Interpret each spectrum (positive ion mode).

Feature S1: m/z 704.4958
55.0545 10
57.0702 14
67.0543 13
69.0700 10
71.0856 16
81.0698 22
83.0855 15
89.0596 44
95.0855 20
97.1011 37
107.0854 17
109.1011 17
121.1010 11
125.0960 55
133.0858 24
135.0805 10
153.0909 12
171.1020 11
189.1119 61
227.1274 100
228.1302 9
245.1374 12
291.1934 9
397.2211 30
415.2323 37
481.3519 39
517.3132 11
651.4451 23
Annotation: By mass alone: 153.0909 C9H13O2+, 135.0805 C9H11O+, 133.0858 C6H13O3+, 109.1011 C8H13+, 107.0854 C8H11+, 97.1011 C7H13+, 95.0855 C7H11+, 89.0596 C4H9O2+, 83.0855 C6H11+, 81.0698 C6H9+, 71.0856 C5H11+, 69.0700 C5H9+, 67.0543 C5H7+, 57.0702 C4H9+, 55.0545 C4H7+. Commonly read as 133.0858 (polyethylene glycol unit), 89.0596 (polyethylene glycol unit), though other structures fit. Tentative formulas, best first: C37H70NO11+ (score 0.09, explains 95%). Eluted at 454 s.

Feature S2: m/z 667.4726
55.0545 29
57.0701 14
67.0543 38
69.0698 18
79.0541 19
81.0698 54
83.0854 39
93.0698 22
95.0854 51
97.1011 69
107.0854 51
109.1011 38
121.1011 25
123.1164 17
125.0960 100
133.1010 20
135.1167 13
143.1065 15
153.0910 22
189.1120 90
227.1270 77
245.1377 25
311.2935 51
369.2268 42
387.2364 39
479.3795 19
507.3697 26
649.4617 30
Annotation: Precursor loses H2O to 649.4617. By mass alone: 153.0910 C9H13O2+, 143.1065 C8H15O2+, 135.1167 C10H15+, 133.1010 C10H13+, 123.1164 C9H15+, 109.1011 C8H13+, 107.0854 C8H11+, 97.1011 C7H13+, 95.0854 C7H11+, 93.0698 C7H9+, 83.0854 C6H11+, 81.0698 C6H9+, 79.0541 C6H7+, 69.0698 C5H9+, 67.0543 C5H7+, 57.0701 C4H9+, 55.0545 C4H7+. Eluted at 474 s.

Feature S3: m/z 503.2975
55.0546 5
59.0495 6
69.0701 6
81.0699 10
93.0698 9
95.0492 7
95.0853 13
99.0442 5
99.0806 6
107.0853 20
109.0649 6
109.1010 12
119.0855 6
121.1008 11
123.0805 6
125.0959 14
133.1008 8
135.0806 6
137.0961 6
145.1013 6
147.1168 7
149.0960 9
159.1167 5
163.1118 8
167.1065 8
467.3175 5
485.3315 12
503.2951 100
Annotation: Tentative composition C22H48O10P+. This spectrum alone may not be enough to confirm it. Eluted at 365 s.
Peak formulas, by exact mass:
- 55.0546: C4H7+
- 59.0495: C3H7O+
- 69.0701: C5H9+
- 81.0699: C6H9+
- 93.0698: C7H9+
- 95.0492: C6H7O+
- 95.0853: C7H11+
- 99.0442: C5H7O2+
- 99.0806: C6H11O+
- 107.0853: C8H11+
- 109.0649: C7H9O+
- 109.1010: C8H13+
- 119.0855: C9H11+
- 123.0805: C8H11O+
- 133.1008: C10H13+
- 135.0806: C9H11O+
- 137.0961: C9H13O+
- 145.1013: C11H13+
- 147.1168: C11H15+
- 149.0960: C10H13O+
- 159.1167: C12H15+
- 163.1118: C11H15O+
- 167.1065: C10H15O2+
- 503.2951: C22H48O10P+ (precursor)
Structure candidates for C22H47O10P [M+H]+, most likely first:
- CCCCOCCOCCOP(=O)(OCCOCCOCCC)OCCOCCOCCC (in silico): 0.12
- not listed: 0.88

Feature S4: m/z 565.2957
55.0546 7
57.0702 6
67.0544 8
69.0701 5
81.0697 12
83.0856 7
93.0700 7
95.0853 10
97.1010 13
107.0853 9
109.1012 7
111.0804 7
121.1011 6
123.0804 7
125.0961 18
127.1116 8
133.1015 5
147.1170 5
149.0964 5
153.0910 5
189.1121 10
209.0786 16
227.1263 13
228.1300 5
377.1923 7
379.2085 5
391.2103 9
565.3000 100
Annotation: By mass alone: 153.0910 C9H13O2+, 149.0964 C10H13O+, 147.1170 C11H15+, 133.1015 C10H13+, 127.1116 C8H15O+, 123.0804 C8H11O+, 111.0804 C7H11O+, 109.1012 C8H13+, 107.0853 C8H11+, 97.1010 C7H13+, 95.0853 C7H11+, 93.0700 C7H9+, 83.0856 C6H11+, 81.0697 C6H9+, 69.0701 C5H9+, 67.0544 C5H7+, 57.0702 C4H9+, 55.0546 C4H7+. Eluted at 402 s.

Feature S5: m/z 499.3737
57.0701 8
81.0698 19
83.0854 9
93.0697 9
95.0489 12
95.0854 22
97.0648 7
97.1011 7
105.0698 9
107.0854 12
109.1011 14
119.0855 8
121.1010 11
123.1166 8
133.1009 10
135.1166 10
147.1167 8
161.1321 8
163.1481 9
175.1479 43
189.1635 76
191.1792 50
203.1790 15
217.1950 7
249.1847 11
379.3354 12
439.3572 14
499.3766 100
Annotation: Tentative formulas, best first: C27H51N2O6+ (score 0.65, explains 91%). Under C27H51N2O6+: fragment formulas: 249.1847 C16H25O2+, 217.1950 C16H25+, 203.1790 C15H23+, 191.1792 C14H23+, 189.1635 C14H21+, 175.1479 C13H19+, 163.1481 C12H19+, 161.1321 C12H17+, 147.1167 C11H15+, 135.1166 C10H15+, 133.1009 C10H13+, 123.1166 C9H15+, 119.0855 C9H11+, 109.1011 C8H13+, 107.0854 C8H11+, 105.0698 C8H9+, 97.1011 C7H13+, 97.0648 C6H9O+, 95.0854 C7H11+, 95.0489 C6H7O+, 93.0697 C7H9+, 83.0854 C6H11+, 81.0698 C6H9+, 57.0701 C4H9+. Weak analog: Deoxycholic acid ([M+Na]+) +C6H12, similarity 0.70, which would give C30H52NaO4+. Eluted at 497 s.

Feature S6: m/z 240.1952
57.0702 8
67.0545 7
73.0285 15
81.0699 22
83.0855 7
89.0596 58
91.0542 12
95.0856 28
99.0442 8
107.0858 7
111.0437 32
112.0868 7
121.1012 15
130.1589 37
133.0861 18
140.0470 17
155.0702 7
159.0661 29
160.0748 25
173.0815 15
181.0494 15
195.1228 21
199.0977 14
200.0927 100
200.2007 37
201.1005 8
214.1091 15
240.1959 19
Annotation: Ion formula C14H26NO2+; adduct and structure open. Eluted at 655 s.

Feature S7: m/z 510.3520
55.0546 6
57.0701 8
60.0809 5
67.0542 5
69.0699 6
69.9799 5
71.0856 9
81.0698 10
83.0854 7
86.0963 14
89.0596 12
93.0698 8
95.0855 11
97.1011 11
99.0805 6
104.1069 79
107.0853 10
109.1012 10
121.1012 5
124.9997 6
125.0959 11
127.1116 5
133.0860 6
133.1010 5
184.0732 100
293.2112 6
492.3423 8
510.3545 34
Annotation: By mass alone: 133.1010 C10H13+, 133.0860 C6H13O3+, 109.1012 C8H13+, 107.0853 C8H11+, 104.1069 C5H14NO+, 99.0805 C6H11O+, 97.1011 C7H13+, 95.0855 C7H11+, 93.0698 C7H9+, 89.0596 C4H9O2+, 86.0963 C5H12N+, 83.0854 C6H11+, 81.0698 C6H9+, 71.0856 C5H11+, 69.0699 C5H9+, 67.0542 C5H7+, 60.0809 C3H10N+, 57.0701 C4H9+, 55.0546 C4H7+. Commonly read as 104.1069 (choline), though other structures fit. Eluted at 406 s.

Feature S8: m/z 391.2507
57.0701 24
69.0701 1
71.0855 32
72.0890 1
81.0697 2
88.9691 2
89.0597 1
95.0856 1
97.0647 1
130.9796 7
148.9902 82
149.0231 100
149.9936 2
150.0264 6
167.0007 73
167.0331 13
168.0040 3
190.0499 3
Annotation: By mass alone: 71.0855 C5H11+, 57.0701 C4H9+. Tentative formulas, best first: C20H39O5S+ (score 0.40, explains 80%). Eluted at 471 s.

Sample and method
Source given for the study: built environment
Acquired on: Q Exactive
Preparation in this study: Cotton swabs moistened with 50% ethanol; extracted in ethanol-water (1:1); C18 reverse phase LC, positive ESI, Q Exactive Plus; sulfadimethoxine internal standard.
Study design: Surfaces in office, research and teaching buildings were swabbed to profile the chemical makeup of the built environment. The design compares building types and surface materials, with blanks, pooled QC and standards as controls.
Extract: 50% ethanol
Method: C18 positive ESI Q Exactive Plus
Dataset: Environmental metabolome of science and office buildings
